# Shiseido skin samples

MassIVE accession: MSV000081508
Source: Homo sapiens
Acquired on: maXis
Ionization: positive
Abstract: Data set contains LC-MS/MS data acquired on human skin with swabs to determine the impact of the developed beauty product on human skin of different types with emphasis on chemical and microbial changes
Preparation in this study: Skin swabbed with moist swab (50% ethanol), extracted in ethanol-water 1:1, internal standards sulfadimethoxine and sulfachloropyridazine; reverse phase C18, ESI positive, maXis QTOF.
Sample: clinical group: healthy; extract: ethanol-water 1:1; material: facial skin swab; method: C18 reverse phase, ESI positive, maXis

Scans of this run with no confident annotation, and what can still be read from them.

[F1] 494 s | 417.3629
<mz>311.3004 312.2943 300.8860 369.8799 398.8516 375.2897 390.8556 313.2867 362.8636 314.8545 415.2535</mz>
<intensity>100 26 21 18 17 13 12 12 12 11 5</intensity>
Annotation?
Tentative composition C24H49O5+. This scan alone may not settle the call. Some main peaks are unassigned, so the spectrum may be mixed.

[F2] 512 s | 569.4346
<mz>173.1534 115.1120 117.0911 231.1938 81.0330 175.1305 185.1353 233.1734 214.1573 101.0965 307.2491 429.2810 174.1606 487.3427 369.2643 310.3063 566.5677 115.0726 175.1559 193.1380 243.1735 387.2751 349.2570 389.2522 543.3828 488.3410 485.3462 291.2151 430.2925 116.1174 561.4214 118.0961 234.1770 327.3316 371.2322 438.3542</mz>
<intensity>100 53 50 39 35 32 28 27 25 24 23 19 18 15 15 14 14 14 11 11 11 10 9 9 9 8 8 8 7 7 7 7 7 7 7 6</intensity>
<assignment>"C10H21O2+" "C7H15O+" "C6H13O2+" "C13H27O3+" "C5H5O+" "" "" "C12H25O4+" "" "C6H13O+" "C16H35O5+" "" "" "" "" "" "" "" "" "" "C17H23O+" "" "C18H37O6+" "" "" "" "C27H49O7+ (loss of C2H12O3)" "C15H31O5+" "" "" "" "" "" "" "C16H35O9+" ""</assignment>
What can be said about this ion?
Tentative composition C29H61O10+.

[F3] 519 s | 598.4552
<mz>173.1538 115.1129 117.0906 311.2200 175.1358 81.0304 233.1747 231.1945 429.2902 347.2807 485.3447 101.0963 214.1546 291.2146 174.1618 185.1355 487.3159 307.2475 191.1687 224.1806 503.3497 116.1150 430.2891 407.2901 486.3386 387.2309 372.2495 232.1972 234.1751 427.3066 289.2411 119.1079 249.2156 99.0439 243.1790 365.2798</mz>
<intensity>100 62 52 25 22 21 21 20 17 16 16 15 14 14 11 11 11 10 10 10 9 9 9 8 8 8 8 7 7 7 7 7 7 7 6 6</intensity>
<assignment>"C10H21O2+" "C7H15O+" "C6H13O2+" "C18H31O4+" "" "" "C12H25O4+" "C13H27O3+" "" "C19H39O5+" "C27H49O7+" "C6H13O+" "" "C15H31O5+" "" "" "" "C16H35O5+" "" "" "" "" "" "" "" "" "" "" "" "" "" "C6H15O2+" "" "C5H7O2+" "" ""</assignment>
Which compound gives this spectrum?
Tentative composition C30H64NO10+.
